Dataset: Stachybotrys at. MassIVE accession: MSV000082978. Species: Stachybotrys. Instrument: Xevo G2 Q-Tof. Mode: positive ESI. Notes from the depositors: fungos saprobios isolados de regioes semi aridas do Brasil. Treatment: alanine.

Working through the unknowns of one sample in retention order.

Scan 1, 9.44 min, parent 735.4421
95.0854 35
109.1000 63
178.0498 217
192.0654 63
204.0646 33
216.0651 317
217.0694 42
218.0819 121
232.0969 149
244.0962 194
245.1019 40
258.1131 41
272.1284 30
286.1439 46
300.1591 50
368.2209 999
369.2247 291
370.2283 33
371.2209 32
Ion C46H59N2O6+, likely [2M+H]+ of C23H29NO3; structure open. Another ion of the same compound would help confirm this.
Fragment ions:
368.2209 C23H30NO3+
300.1591 C18H22NO3+
286.1439 C17H20NO3+
258.1131 C15H16NO3+
244.0962 C14H14NO3+
232.0969 C13H14NO3+
218.0819 C12H12NO3+
216.0651 C12H10NO3+
192.0654 C10H10NO3+
178.0498 C9H8NO3+
109.1000 C8H13+

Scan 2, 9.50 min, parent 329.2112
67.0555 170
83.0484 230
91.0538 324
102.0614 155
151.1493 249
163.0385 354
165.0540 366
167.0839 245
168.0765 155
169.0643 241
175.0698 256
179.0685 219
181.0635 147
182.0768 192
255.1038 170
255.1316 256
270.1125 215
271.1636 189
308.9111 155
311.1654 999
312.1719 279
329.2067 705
Low-mass fragments fit 91.0538 C7H7+. Possible markers: 91.0538 (benzyl or tropylium). No confident formula. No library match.

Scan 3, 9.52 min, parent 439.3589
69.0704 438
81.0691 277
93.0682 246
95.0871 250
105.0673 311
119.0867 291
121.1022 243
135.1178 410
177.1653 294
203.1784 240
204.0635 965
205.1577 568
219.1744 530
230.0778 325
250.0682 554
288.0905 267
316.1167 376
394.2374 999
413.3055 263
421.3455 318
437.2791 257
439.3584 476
Losses from the precursor: H2O to 421.3455. Low-mass fragments fit 81.0691 C6H9+, 69.0704 C5H9+. No confident formula. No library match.

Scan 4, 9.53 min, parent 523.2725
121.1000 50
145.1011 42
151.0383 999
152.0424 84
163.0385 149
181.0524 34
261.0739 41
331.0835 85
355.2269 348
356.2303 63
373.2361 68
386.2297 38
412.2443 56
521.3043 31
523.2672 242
Candidate ion formulas, none certain: C26H39N2O9+ 0.27. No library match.

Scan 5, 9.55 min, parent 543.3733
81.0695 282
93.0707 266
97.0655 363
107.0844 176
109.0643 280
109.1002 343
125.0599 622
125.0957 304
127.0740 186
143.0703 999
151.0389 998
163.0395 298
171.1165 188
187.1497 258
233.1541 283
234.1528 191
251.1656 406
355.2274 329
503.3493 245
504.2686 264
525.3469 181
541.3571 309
Best ion formula, uncertain: C33H51O6+.
Fragment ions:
355.2274 C23H31O3+
233.1541 C15H21O2+
171.1165 C13H15+
163.0395 C9H7O3+
151.0389 C8H7O3+
143.0703 C7H11O3+
127.0740 C7H11O2+
125.0957 C8H13O+
125.0599 C7H9O2+
109.1002 C8H13+
109.0643 C7H9O+
107.0844 C8H11+
97.0655 C6H9O+
93.0707 C7H9+
81.0695 C6H9+

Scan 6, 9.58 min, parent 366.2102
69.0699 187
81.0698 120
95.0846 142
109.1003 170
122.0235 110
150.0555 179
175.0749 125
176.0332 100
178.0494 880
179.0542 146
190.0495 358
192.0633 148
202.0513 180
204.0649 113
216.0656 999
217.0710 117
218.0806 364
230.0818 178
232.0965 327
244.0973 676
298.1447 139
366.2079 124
Best ion formula, uncertain: C23H28NO3+.
Fragment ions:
366.2079 precursor
298.1447 C18H20NO3+ loss of C5H8
244.0973 C14H14NO3+
232.0965 C13H14NO3+
230.0818 C13H12NO3+
218.0806 C12H12NO3+
216.0656 C12H10NO3+
204.0649 C11H10NO3+
190.0495 C10H8NO3+
178.0494 C9H8NO3+
176.0332 C9H6NO3+
175.0749 C11H11O2+
150.0555 C8H8NO2+
122.0235 C6H4NO2+
109.1003 C8H13+
95.0846 C7H11+
81.0698 C6H9+
69.0699 C5H9+

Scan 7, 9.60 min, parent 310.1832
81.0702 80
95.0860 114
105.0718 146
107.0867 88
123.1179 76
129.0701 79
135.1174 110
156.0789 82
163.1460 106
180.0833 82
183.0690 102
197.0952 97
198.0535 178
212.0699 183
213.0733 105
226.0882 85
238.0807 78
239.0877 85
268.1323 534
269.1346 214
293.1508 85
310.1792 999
Best ion formula, uncertain: C20H24NO2+. A better scan would help confirm this.

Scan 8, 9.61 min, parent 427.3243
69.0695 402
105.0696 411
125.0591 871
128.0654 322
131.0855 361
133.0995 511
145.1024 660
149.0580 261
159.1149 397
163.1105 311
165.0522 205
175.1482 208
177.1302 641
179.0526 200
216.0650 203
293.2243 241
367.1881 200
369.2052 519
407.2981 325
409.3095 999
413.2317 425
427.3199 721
Best ion formula, uncertain: C28H43O3+.

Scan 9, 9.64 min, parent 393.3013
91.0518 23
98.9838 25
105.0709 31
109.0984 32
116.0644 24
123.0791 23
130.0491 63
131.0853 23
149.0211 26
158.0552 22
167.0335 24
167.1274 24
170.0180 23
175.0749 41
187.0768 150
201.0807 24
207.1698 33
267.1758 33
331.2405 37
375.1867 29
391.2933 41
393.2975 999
Best ion formula, uncertain: C22H42NaO4+. Another ion of the same compound would help confirm this.

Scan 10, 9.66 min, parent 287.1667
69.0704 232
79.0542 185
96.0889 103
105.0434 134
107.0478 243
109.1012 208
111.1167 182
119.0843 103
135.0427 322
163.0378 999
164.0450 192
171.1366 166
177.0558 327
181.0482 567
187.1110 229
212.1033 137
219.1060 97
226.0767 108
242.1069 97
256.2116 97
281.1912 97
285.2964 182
Ion C18H23O3+, likely [M+H]+ of C18H22O3; structure open.
Structure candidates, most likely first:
0.07 CC(C)=CCCC(C)=CCc1c(O)ccc2c1CC(=O)O2 as [M+H]+
0.07 CC(C)=CCCC(C)=CCc1c(O)cc(CO)c(C=O)c1O as [M+H-H2O]+ (in silico)
0.07 CC(C)=CCCC(C)=CCc1cc(O)cc2c1OC(=O)C2 as [M+H]+
0.79 not listed
Fragment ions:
187.1110 C13H15O+
171.1366 C10H19O2+
163.0378 C9H7O3+
135.0427 C8H7O2+
119.0843 C9H11+
111.1167 C8H15+
109.1012 C8H13+
107.0478 C7H7O+
79.0542 C6H7+
69.0704 C5H9+

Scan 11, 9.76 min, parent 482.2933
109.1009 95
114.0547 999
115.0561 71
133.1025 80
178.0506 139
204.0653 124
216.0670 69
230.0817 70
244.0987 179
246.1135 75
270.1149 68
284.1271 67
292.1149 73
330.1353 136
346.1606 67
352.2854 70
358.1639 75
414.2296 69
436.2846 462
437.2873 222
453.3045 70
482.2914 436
Ion C29H40NO5+, likely [M+H]+ of C29H39NO5; structure open.
Structure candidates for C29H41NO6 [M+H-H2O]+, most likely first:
0.11 SMTP-5, CC(C)=CCCC(C)=CCCC1(C)Oc2c(c(O)cc3c2CN(C(CC(C)C)C(=O)O)C3=O)CC1O
0.89 not listed
Fragment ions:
482.2914 precursor
436.2846 C28H38NO3+ loss of CH2O2
414.2296 C24H32NO5+ loss of C5H8
358.1639 C20H24NO5+
284.1271 C17H18NO3+
246.1135 C14H16NO3+
230.0817 C13H12NO3+
204.0653 C11H10NO3+
178.0506 C9H8NO3+
114.0547 C5H8NO2+
109.1009 C8H13+

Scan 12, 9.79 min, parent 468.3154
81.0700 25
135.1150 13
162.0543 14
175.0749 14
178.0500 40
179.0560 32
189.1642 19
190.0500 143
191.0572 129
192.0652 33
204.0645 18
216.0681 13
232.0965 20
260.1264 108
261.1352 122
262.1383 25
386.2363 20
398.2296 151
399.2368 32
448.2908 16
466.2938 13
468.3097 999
Candidate ion formulas, none certain: C29H42NO4+ 0.62. The first would be C29H41NO4 as [M+H]+. Assuming C29H42NO4+: fragment formulas: 398.2296 C24H32NO4+, 260.1264 C15H18NO3+, 232.0965 C13H14NO3+, 204.0645 C11H10NO3+, 192.0652 C10H10NO3+, 190.0500 C10H8NO3+, 189.1642 C14H21+, 178.0500 C9H8NO3+, 175.0749 C11H11O2+, 162.0543 C9H8NO2+, 81.0700 C6H9+. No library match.

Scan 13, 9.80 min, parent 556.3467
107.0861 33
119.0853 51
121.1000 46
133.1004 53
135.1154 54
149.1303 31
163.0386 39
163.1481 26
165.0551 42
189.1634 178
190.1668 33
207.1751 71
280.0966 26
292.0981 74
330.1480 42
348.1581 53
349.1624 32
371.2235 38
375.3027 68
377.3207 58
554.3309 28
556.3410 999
Candidate ion formulas, none certain: C36H46NO4+ 0.78. Assuming C36H46NO4+: main product ions: 377.3207 C28H41+, 375.3027 C28H39+, 348.1581 C22H22NO3+, 330.1480 C22H20NO2+, 292.0981 C18H14NO3+, 280.0966 C17H14NO3+, 207.1751 C14H23O+, 189.1634 C14H21+, 165.0551 C9H9O3+, 163.1481 C12H19+, 163.0386 C9H7O3+, 135.1154 C10H15+, 133.1004 C10H13+, 121.1000 C9H13+, 119.0853 C9H11+, 107.0861 C8H11+. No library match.

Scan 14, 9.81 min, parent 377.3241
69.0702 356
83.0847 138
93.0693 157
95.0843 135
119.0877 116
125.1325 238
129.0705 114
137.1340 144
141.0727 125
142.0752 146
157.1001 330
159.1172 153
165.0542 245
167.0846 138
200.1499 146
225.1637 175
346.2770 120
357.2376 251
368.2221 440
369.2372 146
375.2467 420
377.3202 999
Composition C28H41+; not identified further. A better scan would help confirm this.

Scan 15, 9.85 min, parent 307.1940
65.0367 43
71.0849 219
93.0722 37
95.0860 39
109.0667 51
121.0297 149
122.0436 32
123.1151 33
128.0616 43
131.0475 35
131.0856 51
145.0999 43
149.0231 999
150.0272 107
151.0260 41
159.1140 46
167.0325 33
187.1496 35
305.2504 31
Ion C18H27O4+, likely [M+H]+ of C18H26O4; structure open. Class: Benzene and substituted derivatives. A better scan would help confirm this.
Fragment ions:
149.0231 C8H5O3+
145.0999 C11H13+
131.0856 C10H11+
71.0849 C5H11+
